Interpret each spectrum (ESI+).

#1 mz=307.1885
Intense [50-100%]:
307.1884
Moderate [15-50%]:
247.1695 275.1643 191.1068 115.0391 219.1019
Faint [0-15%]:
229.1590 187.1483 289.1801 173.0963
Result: Tentative composition C16H28NaO4+. This scan alone may not settle the call. RT 9.9 min.

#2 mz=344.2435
Intense [50-100%]:
115.0390 [C5H7O3+]
Moderate [15-50%]:
281.2112 [C17H29O3+] 225.1486 [C13H21O3+] 193.1223
Faint [0-15%]:
135.0805 [C9H11O+] 133.1012 [C10H13+] 87.0441 [C4H7O2+] 249.1849 [C16H25O2+] 175.1118 239.1277
Result: Tentative composition C18H34NO5+. (p = 0.55). RT 10.0 min.

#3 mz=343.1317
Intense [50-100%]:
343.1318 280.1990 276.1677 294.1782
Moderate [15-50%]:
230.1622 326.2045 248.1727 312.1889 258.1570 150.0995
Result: Formula: undetermined. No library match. RT 10.0 min.

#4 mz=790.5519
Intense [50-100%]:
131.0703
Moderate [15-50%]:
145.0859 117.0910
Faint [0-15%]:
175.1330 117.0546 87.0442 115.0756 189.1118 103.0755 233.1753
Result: Fragments with one fitting formula: 145.0859 C7H13O3+, 131.0703 C6H11O3+, 117.0910 C6H13O2+, 117.0546 C5H9O3+, 87.0442 C4H7O2+. Formula: undetermined. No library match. RT 10.1 min.

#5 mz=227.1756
Intense [50-100%]:
100.1121 [C6H14N+] 90.9767
Moderate [15-50%]:
227.1760 [C12H23N2O2+ (precursor)] 209.1650 [C12H21N2O+]
Faint [0-15%]:
158.9643 157.1014 83.0857 [C6H11+] 121.1012 123.0803 109.0649
Result: [M+H]+ of C12H22N2O2; best candidate, uncertain: 1,8-diazacyclotetradecane-2,7-dione, O=C1CCCCC(=O)NCCCCCCN1. This scan alone may not settle the call. (p = 0.59). RT 10.2 min.
Possible structures for C12H22N2O2 [M+H]+ (probability): 1,8-diazacyclotetradecane-2,7-dione, O=C1CCCCC(=O)NCCCCCCN1, p=59%; something else, p=41%

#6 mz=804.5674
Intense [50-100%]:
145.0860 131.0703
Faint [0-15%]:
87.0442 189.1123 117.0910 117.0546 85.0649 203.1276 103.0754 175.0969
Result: Fragments with one fitting formula: 145.0860 C7H13O3+, 131.0703 C6H11O3+, 87.0442 C4H7O2+. Formula: undetermined. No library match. RT 10.3 min.

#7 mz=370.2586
Intense [50-100%]:
177.0910 [C11H13O2+] 149.0961 [C10H13O+] 241.1071 [C12H17O5+]
Moderate [15-50%]:
103.0390 [C4H7O3+] 133.0648 [C9H9O+] 135.0804 [C9H11O+] 223.0965 121.0648 [C8H9O+]
Faint [0-15%]:
149.0598 [C9H9O2+] 105.0699 [C8H9+]
Result: Ion C20H36NO5+, likely [M+NH4]+ of C20H32O5; structure open. (p = 0.85). RT 10.4 min.
Possible structures for C20H32O5 [M+NH4]+ (probability): CC(C)(C)CC(C)(C)c1ccc(OCCOCCOCC(=O)O)cc1 (in silico), p=13%; CCCCCC(C)(C)c1ccc(OCCOCCOCC(=O)O)cc1, p=10%; 2-[2-[2-(4-octylphenoxy)ethoxy]ethoxy]acetic acid, CCCCCCCCc1ccc(OCCOCCOCC(=O)O)cc1, p=3%; something else, p=74%

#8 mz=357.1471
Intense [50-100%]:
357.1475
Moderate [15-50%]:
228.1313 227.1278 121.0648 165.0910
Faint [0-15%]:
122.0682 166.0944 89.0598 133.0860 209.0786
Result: Fragments with one fitting formula: 133.0860 C6H13O3+, 121.0648 C8H9O+, 89.0598 C4H9O2+. Formula: undetermined. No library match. RT 10.5 min.

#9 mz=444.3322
Intense [50-100%]:
315.1805 [C16H27O6+ from *c1ccc(OCCOCCOCCOCCOCCO)cc1] 121.0649 [C8H9O+] 89.0598 133.0860 165.0912 [C10H13O2+]
Moderate [15-50%]:
427.3055 [C24H43O6+] 209.1170 [C12H17O3+] 277.2162
Faint [0-15%]:
95.0856 [C7H11+] 147.0803 [C10H11O+]
Result: Likely CC(C)(C)CC(C)(C)c1ccc(OCCOCCOCCOCCOCCO)cc1 (C24H42O6, [M+NH4]+). Likely class: Benzene and substituted derivatives. (p = 0.74). RT 10.5 min.
Possible structures for C24H42O6 [M+NH4]+ (probability): CC(C)(C)CC(C)(C)c1ccc(OCCOCCOCCOCCOCCO)cc1, p=74%; something else, p=26%

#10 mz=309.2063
Intense [50-100%]:
221.1174 [C13H17O3+] 193.1225 [C12H17O2+]
Moderate [15-50%]:
253.1438 [C14H21O4+] 109.1013 [C8H13+]
Faint [0-15%]:
292.2393 115.0391 [C5H7O3+] 251.1255 137.0595 [C8H9O2+] 277.1809 [C17H25O3+] 165.0549 [C9H9O3+]
Result: Ion C18H29O4+, likely [M+H]+ of C18H28O4; structure open. (p = 0.84). RT 10.5 min.

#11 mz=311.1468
Intense [50-100%]:
311.1476 [C14H24NaO6+ (precursor)] 237.1096 [C11H18NaO4+] 251.1436 123.0417 [C5H8NaO2+]
Moderate [15-50%]:
181.0839 [C8H14NaO3+] 222.1040 279.1387 137.0577 [C6H10NaO2+] 294.2461 179.0679 [C8H12NaO3+]
Result: Tentative composition C14H24NaO6+. (p = 0.84). RT 10.6 min.

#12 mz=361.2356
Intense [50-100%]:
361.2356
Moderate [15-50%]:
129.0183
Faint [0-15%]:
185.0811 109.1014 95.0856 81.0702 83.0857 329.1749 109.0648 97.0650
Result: Fragments with one fitting formula: 129.0183 C5H5O4+, 109.1014 C8H13+, 109.0648 C7H9O+, 97.0650 C6H9O+, 95.0856 C7H11+, 83.0857 C6H11+, 81.0702 C6H9+. Formula candidates: C20H34NaO4+ 0.33. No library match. RT 10.6 min.

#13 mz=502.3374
Intense [50-100%]:
117.0547 [C5H9O3+] 89.0598 [C4H9O2+]
Moderate [15-50%]:
103.0391 [C4H7O3+] 165.0910 [C10H13O2+] 121.0650 [C8H9O+] 133.0859 [C6H13O3+] 97.0650 [C6H9O+] 109.1013 [C8H13+] 123.0806 [C8H11O+] 87.0442 [C4H7O2+]
Result: Tentative composition C26H48NO8+. (p = 0.84). RT 10.6 min.

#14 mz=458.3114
Intense [50-100%]:
117.0547 [C5H9O3+] 121.0650 [C8H9O+]
Moderate [15-50%]:
165.0908 [C10H13O2+] 315.1816 89.0599 133.0861 95.0854 [C7H11+] 123.0804 [C8H11O+] 109.1012 [C8H13+] 135.0806 [C9H11O+]
Result: Tentative composition C24H44NO7+. This spectrum alone may not be enough to confirm it. (p = 0.69). RT 10.7 min.

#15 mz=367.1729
Intense [50-100%]:
123.0416 [C5H8NaO2+] 237.1101 [C11H18NaO4+] 137.0574 [C6H10NaO2+]
Moderate [15-50%]:
179.0679 [C8H12NaO3+] 109.1012 [C8H13+] 162.9982 124.9376 121.0630 [C6H10NaO+] 193.0844 [C9H14NaO3+] 125.0213 [C4H6NaO3+]
Result: Ion C17H28NaO7+, likely [M+Na]+ of C17H28O7; structure open. (p = 0.81). RT 10.8 min.

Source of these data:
Source given for the study: environmental samples
MS platform: Q Exactive
Material: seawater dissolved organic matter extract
Setting: dark incubation experiment
Extract: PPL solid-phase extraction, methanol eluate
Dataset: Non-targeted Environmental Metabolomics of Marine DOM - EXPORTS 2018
